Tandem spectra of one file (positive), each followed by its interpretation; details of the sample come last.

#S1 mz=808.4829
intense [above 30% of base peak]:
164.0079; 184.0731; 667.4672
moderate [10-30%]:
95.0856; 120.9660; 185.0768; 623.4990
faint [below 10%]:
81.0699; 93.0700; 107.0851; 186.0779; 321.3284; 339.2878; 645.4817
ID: Fragments with one fitting formula: 95.0856 C7H11+, 81.0699 C6H9+. Retention 13.4 min. Collision energy 27.5.

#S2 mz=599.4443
intense [above 30% of base peak]:
81.0697 [C6H9+]; 95.0854 [C7H11+]; 149.0742 [C5H13N2OS+]; 392.3515 [C25H46NO2+]; 469.3832 [C27H53N2O2S+]; 581.4354 [C33H61N2O4S+ loss of H2O]
moderate [10-30%]:
67.0541 [C5H7+]; 69.0700 [C5H9+]; 93.0700 [C7H9+]; 109.1010 [C8H13+]; 123.1171 [C9H15+]; 131.0633 [C5H11N2S+]; 350.3411 [C23H44NO+]; 375.3259 [C25H43O2+]
ID: Ion C33H63N2O5S+, likely [M+H]+ of C33H62N2O5S; structure open. Likely class: Fatty Acyls. Confidence 0.87. Retention 13.2 min. Collision energy 27.5.
Candidates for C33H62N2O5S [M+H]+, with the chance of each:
- CCCCCCCCC=CCCCCCCCCCCCC(=O)SCCNC(=O)CCNC(=O)C(O)C(C)(C)CO (in silico) 0.19
- something else 0.81

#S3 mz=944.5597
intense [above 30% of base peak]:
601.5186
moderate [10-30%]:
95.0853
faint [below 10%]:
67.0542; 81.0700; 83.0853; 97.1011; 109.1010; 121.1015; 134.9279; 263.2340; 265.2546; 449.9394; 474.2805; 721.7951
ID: Fragments with one fitting formula: 109.1010 C8H13+, 97.1011 C7H13+, 95.0853 C7H11+, 81.0700 C6H9+, 67.0542 C5H7+. Retention 13.3 min. Collision energy 27.5.

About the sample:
Acquired on: Thermo Q Exactive Orbitrap
Study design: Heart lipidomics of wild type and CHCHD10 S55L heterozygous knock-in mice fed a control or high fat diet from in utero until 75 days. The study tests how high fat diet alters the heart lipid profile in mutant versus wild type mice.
Sample: run type: pooled QC; method: positive mode; treatment: Control Diet; sample source: Heart; genotype: CHCHD10 S55L Het
Study: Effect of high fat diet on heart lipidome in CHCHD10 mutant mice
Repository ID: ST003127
